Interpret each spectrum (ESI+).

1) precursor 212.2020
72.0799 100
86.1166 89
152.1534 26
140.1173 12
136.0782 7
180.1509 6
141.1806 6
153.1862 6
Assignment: Best ion formula, uncertain: C13H26NO+. A better scan would help confirm this. Some main peaks are unassigned, so the spectrum may be mixed. Retention 33.4 min.

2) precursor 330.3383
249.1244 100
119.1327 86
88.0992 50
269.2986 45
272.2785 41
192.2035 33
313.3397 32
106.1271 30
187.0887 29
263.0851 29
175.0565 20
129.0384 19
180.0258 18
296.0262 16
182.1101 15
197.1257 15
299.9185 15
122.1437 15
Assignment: Best ion formula, uncertain: C20H44NO2+. Some main peaks are unassigned, so the spectrum may be mixed. Retention 33.5 min.

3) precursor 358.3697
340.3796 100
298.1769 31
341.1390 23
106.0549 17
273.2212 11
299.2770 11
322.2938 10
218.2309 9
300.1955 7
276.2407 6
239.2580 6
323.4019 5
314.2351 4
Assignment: Best ion formula, uncertain: C22H48NO2+. Retention 33.5 min.

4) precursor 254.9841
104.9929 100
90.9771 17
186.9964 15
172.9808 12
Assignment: Likely salt cluster ion: C5H7O6Na4+. Retention 33.6 min.

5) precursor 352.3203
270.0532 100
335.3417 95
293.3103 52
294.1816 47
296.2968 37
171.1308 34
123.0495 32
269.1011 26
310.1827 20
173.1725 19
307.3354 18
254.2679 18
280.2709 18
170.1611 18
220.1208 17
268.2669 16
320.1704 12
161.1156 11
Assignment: Best ion formula, uncertain: C20H43NNaO2+. This ion alone may not settle the call. Some main peaks are unassigned, so the spectrum may be mixed. Retention 33.8 min.

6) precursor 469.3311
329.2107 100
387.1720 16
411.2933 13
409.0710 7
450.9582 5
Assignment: Best ion formula, uncertain: C28H46NaO4+. Retention 33.8 min.
Fragment ions: m/z 329.2107 C19H30NaO3+

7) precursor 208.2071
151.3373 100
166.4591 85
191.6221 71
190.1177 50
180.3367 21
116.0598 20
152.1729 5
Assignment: Best ion formula, uncertain: C14H26N+. Some main peaks are unassigned, so the spectrum may be mixed. Retention 33.9 min.

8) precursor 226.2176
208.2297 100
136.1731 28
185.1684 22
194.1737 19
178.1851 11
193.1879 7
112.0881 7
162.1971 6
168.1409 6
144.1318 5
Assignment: Best ion formula, uncertain: C14H28NO+. A better scan would help confirm this. Some main peaks are unassigned, so the spectrum may be mixed. Retention 33.9 min.

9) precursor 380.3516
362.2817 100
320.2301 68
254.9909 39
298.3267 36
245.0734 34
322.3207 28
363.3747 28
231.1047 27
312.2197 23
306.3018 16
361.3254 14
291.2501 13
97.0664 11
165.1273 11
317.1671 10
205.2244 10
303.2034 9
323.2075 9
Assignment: The ion is C22H47NNaO2+. This ion alone may not settle the call. Some main peaks are unassigned, so the spectrum may be mixed. Retention 33.9 min.

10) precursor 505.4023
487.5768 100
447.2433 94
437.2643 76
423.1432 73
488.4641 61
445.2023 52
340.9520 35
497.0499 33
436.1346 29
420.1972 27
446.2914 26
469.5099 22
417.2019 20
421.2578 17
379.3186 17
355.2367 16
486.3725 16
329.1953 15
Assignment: Best ion formula, uncertain: C30H53N2O4+. A better scan would help confirm this. Some main peaks are unassigned, so the spectrum may be mixed. Retention 33.9 min.

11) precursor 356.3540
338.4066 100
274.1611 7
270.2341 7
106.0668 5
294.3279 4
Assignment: The ion is C22H46NO2+. Some main peaks are unassigned, so the spectrum may be mixed. Retention 33.9 min.

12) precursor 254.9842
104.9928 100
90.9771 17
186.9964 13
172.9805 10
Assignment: Likely salt cluster ion: C5H7O6Na4+. Retention 34.0 min.

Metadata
Organism: Homo sapiens
Mass spectrometer: LTQ Orbitrap Velos
This injection: strain: HEK293T; time: 48 h; material: cells; treatment: viral protein N plasmid
Study: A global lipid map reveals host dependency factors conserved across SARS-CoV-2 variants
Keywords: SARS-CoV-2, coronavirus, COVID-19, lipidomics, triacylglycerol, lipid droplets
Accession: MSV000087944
